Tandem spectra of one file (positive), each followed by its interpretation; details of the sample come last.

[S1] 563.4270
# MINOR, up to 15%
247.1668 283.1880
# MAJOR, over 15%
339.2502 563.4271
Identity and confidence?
Best ion formula, uncertain: C32H60NaO6+. Confidence 0.67. RT = 7.5 min.
Fragment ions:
- 247.1668 C14H24NaO2+
- 283.1880 C14H28NaO4+
- 339.2502 C18H36NaO4+
- 563.4271 C32H60NaO6+ precursor

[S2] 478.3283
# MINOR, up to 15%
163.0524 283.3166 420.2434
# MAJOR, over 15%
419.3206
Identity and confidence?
Best ion formula, uncertain: C24H49NO6P+. RT = 7.6 min

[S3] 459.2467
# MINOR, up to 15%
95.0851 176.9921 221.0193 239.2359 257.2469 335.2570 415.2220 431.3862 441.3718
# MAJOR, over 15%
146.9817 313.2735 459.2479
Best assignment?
[M+Na]+ of C21H41O7P; a weak lead is C=COP(=O)(O)OCC(O)COC(=O)CCCCCCCCCCCCCCC or something close to it. Likely class: Glycerophospholipids. Confidence 0.51. RT = 7.7 min.
Candidates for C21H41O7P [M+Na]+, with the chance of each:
- C=COP(=O)(O)OCC(O)COC(=O)CCCCCCCCCCCCCCC, p=0.25
- CCCCCCCCCCCCCCCC(=O)OCC(O)COP1(=O)OCCO1 (in silico), p=0.10
- other, p=0.65
Fragment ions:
- 146.9817 C2H5NaO4P+
- 313.2735 C19H37O3+
- 415.2220 C19H37NaO6P+ (loss of C2H4O)
- 459.2479 C21H41NaO7P+ precursor

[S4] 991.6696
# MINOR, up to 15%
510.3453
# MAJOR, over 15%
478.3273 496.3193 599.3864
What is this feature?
Composition C48H101N2O14P2+; not identified further. This scan alone may not settle the call. Confidence 0.97. RT = 7.7 min.
Fragment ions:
- 478.3273 C24H49NO6P+
- 510.3453 C25H54NO5P2+

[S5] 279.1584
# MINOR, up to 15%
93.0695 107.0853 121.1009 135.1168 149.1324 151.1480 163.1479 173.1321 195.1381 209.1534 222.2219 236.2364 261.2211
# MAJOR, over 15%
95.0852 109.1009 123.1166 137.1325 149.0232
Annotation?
Ion C16H23O4+, likely [M+H]+ of C16H22O4; structure open. Likely class: Benzene and substituted derivatives. Confidence 0.97. RT = 7.8 min.
Candidates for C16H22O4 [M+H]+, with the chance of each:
- Dibutyl phthalate, CCCCOC(=O)c1ccccc1C(=O)OCCCC, p=0.30
- Diisobutyl phthalate, CC(C)COC(=O)c1ccccc1C(=O)OCC(C)C, p=0.10
- MEHP, CCCCC(CC)COC(=O)c1ccccc1C(=O)O, p=0.04
- other, p=0.56
Fragment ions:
- 93.0695 C7H9+
- 95.0852 C7H11+
- 107.0853 C8H11+
- 109.1009 C8H13+
- 121.1009 C9H13+
- 123.1166 C9H15+
- 135.1168 C10H15+
- 137.1325 C10H17+
- 149.0232 C8H5O3+
- 149.1324 C11H17+
- 151.1480 C11H19+
- 163.1479 C12H19+
- 173.1321 C13H17+
- 195.1381 C12H19O2+ (loss of C4H4O2)
- 209.1534 C13H21O2+ (loss of C3H2O2)

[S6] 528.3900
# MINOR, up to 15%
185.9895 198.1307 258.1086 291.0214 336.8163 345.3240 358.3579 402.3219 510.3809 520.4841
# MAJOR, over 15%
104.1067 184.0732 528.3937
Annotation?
Mass differences fit H2O to 510.3809. Fragments with one fitting formula: 104.1067 C5H14NO+. Commonly read as 104.1067 (choline), though other structures fit. RT = 7.8 min

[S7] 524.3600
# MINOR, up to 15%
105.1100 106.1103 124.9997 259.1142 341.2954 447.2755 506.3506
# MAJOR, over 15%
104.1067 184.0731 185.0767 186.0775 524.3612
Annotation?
Composition C26H53NO7P+; not identified further. Likely class: Glycerophospholipids. The selected precursor is its M+2 isotope peak. Confidence 0.91. RT = 7.8 min

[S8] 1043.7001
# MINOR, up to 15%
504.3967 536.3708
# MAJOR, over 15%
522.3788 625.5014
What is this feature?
Composition C52H105N2O14P2+; not identified further. This scan alone may not settle the call. Some main peaks are unassigned, so the spectrum may be mixed. RT = 7.8 min

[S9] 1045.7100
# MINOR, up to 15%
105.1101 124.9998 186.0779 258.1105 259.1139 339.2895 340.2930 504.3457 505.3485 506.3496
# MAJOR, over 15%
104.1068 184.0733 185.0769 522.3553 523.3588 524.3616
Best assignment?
Composition C52H105N2O14P2+; not identified further. The selected precursor is its M+2 isotope peak. Confidence 0.92. RT = 7.9 min

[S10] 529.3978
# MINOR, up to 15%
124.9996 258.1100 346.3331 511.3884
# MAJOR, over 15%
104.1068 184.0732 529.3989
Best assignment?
Ranked ion formulas (unconfirmed): C32H53N2O4+, score 0.79; C25H58N2O7P+, score 0.19. If right, neutral C32H52N2O4, [M+H]+. Under C32H53N2O4+: fragments: 511.3884 C32H51N2O3+, 104.1068 C5H14NO+. Mass differences fit H2O to 511.3884. RT = 7.9 min

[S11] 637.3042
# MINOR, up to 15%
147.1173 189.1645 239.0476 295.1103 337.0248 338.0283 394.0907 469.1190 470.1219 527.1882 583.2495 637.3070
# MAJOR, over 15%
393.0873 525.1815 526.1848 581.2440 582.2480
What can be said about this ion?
Best ion formula, uncertain: C33H51O8P2+. Confidence 0.58. RT = 7.9 min.
Candidates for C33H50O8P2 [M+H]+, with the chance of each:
- CC(C)(C)c1ccc(OP2(=O)OCC3(CO2)COP(=O)(Oc2ccc(C(C)(C)C)cc2C(C)(C)C)OC3)c(C(C)(C)C)c1, p=0.47
- other, p=0.53
Fragment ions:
- 337.0248 C18H10O5P+
- 393.0873 C15H23O8P2+
- 525.1815 C25H35O8P2+
- 581.2440 C29H43O8P2+ (loss of C4H8)
- 637.3070 C33H51O8P2+ precursor

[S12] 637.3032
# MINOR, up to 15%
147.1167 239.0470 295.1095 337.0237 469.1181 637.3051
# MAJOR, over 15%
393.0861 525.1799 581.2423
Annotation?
Best ion formula, uncertain: C33H51O8P2+. Another ion of the same compound would help confirm this. Confidence 0.71. RT = 8.1 min.
Fragment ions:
- 337.0237 C11H15O8P2+
- 393.0861 C15H23O8P2+
- 469.1181 C21H27O8P2+
- 525.1799 C25H35O8P2+
- 581.2423 C29H43O8P2+ (loss of C4H8)
- 637.3051 C33H51O8P2+ precursor

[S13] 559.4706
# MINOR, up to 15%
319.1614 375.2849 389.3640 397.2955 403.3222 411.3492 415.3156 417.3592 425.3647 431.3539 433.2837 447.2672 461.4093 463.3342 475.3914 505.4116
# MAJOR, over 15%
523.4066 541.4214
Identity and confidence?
Composition C36H63O4+; not identified further. This scan alone may not settle the call. Some main peaks are unassigned, so the spectrum may be mixed. RT = 8.2 min

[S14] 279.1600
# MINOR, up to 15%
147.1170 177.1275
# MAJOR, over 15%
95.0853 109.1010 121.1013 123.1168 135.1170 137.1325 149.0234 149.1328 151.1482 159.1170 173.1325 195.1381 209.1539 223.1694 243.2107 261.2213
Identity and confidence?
Ion C16H23O4+, likely [M+H]+ of C16H22O4; structure open. Likely class: Benzene and substituted derivatives. Confidence 0.95. RT = 8.2 min.
Candidates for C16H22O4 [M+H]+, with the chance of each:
- Dibutyl phthalate, CCCCOC(=O)c1ccccc1C(=O)OCCCC, p=0.30
- Diisobutyl phthalate, CC(C)COC(=O)c1ccccc1C(=O)OCC(C)C, p=0.10
- MEHP, CCCCC(CC)COC(=O)c1ccccc1C(=O)O, p=0.04
- other, p=0.56
Fragment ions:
- 95.0853 C7H11+
- 109.1010 C8H13+
- 121.1013 C9H13+
- 123.1168 C9H15+
- 135.1170 C10H15+
- 137.1325 C10H17+
- 147.1170 C11H15+
- 149.0234 C8H5O3+
- 149.1328 C11H17+
- 151.1482 C11H19+
- 159.1170 C12H15+
- 173.1325 C13H17+
- 177.1275 C12H17O+
- 195.1381 C12H19O2+ (loss of C4H4O2)
- 209.1539 C13H21O2+ (loss of C3H2O2)
- 223.1694 C14H23O2+ (loss of C2O2)

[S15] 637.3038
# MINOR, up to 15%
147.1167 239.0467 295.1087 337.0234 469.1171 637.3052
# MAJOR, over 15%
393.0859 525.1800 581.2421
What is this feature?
Best ion formula, uncertain: C33H51O8P2+. Another ion of the same compound would help confirm this. Confidence 0.65. RT = 8.3 min.
Fragment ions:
- 337.0234 C11H15O8P2+
- 393.0859 C15H23O8P2+
- 469.1171 C21H27O8P2+
- 525.1800 C25H35O8P2+
- 581.2421 C29H43O8P2+ (loss of C4H8)
- 637.3052 C33H51O8P2+ precursor

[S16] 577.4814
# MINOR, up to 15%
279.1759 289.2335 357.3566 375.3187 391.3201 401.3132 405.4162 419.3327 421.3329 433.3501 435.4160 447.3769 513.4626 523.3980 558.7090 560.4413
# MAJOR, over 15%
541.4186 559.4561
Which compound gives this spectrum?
Composition C36H65O5+; not identified further. This scan alone may not settle the call. Some main peaks are unassigned, so the spectrum may be mixed. RT = 8.3 min

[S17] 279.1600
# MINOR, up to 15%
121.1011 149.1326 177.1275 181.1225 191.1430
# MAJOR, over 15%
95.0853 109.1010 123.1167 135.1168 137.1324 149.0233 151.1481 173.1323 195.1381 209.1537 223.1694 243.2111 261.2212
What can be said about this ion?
Ion C16H23O4+, likely [M+H]+ of C16H22O4; structure open. Likely class: Benzene and substituted derivatives. Confidence 0.96. RT = 8.4 min.
Candidates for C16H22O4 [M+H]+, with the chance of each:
- Dibutyl phthalate, CCCCOC(=O)c1ccccc1C(=O)OCCCC, p=0.30
- Diisobutyl phthalate, CC(C)COC(=O)c1ccccc1C(=O)OCC(C)C, p=0.10
- MEHP, CCCCC(CC)COC(=O)c1ccccc1C(=O)O, p=0.04
- other, p=0.56
Fragment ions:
- 95.0853 C7H11+
- 109.1010 C8H13+
- 121.1011 C9H13+
- 123.1167 C9H15+
- 135.1168 C10H15+
- 137.1324 C10H17+
- 149.0233 C8H5O3+
- 149.1326 C11H17+
- 151.1481 C11H19+
- 173.1323 C13H17+
- 177.1275 C12H17O+
- 181.1225 C11H17O2+ (loss of C5H6O2)
- 191.1430 C13H19O+ (loss of C3H4O3)
- 195.1381 C12H19O2+ (loss of C4H4O2)
- 209.1537 C13H21O2+ (loss of C3H2O2)
- 223.1694 C14H23O2+ (loss of C2O2)

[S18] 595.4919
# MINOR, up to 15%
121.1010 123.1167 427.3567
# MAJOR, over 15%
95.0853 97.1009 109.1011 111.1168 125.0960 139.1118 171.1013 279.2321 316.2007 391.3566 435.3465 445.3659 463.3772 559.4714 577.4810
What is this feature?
Composition C36H67O6+; not identified further. Another ion of the same compound would help confirm this. Confidence 0.90. RT = 8.4 min.
Fragment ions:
- 95.0853 C7H11+
- 97.1009 C7H13+
- 109.1011 C8H13+
- 111.1168 C8H15+
- 121.1010 C9H13+
- 123.1167 C9H15+
- 125.0960 C8H13O+
- 139.1118 C9H15O+
- 171.1013 C9H15O3+
- 279.2321 C18H31O2+
- 391.3566 C26H47O2+
- 435.3465 C27H47O4+
- 463.3772 C29H51O4+
- 559.4714 C36H63O4+ (loss of 2 H2O)
- 577.4810 C36H65O5+ (loss of H2O)

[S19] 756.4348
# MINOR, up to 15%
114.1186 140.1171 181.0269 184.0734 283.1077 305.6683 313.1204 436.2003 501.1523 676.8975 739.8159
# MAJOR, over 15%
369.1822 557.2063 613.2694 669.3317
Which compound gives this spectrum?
Ranked ion formulas (unconfirmed): C48H58N3O5+, score 0.08. RT = 8.4 min

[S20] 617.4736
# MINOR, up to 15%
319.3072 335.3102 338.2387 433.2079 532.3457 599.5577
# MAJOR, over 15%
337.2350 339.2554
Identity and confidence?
Best ion formula, uncertain: C36H66NaO6+. This scan alone may not settle the call. Confidence 0.82. RT = 8.5 min.
Fragment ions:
- 337.2350 C18H34NaO4+

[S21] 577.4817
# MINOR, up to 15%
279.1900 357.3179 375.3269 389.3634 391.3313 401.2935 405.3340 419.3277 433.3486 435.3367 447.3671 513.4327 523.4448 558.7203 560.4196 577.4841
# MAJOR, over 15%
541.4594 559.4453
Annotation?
Composition C36H65O5+; not identified further. This scan alone may not settle the call. Some main peaks are unassigned, so the spectrum may be mixed. RT = 8.5 min

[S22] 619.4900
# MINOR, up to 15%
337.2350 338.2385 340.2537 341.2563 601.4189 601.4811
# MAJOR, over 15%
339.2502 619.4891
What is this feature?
Best ion formula, uncertain: C36H68NaO6+. Confidence 0.61. RT = 8.5 min.
Fragment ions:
- 337.2350 C18H34NaO4+
- 339.2502 C18H36NaO4+
- 619.4891 C36H68NaO6+ precursor

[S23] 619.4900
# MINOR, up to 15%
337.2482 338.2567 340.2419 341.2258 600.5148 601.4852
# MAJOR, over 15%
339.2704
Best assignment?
Best ion formula, uncertain: C36H68NaO6+. This scan alone may not settle the call. RT = 8.5 min

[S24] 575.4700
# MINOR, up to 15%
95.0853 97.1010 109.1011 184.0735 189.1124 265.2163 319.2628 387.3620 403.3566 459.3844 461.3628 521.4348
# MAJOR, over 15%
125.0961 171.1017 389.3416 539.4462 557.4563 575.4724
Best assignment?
Fragments with one fitting formula: 171.1017 C9H15O3+, 125.0961 C8H13O+, 109.1011 C8H13+, 97.1010 C7H13+, 95.0853 C7H11+. RT = 8.6 min

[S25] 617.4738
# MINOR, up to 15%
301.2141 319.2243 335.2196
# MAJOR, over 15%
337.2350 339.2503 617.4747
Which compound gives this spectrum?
Best ion formula, uncertain: C36H66NaO6+. Confidence 0.68. RT = 8.6 min.
Fragment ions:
- 335.2196 C18H32NaO4+
- 337.2350 C18H34NaO4+
- 339.2503 C18H36NaO4+
- 617.4747 C36H66NaO6+ precursor

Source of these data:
Organism: Homo sapiens
Acquired on: LTQ Velos ETD
Study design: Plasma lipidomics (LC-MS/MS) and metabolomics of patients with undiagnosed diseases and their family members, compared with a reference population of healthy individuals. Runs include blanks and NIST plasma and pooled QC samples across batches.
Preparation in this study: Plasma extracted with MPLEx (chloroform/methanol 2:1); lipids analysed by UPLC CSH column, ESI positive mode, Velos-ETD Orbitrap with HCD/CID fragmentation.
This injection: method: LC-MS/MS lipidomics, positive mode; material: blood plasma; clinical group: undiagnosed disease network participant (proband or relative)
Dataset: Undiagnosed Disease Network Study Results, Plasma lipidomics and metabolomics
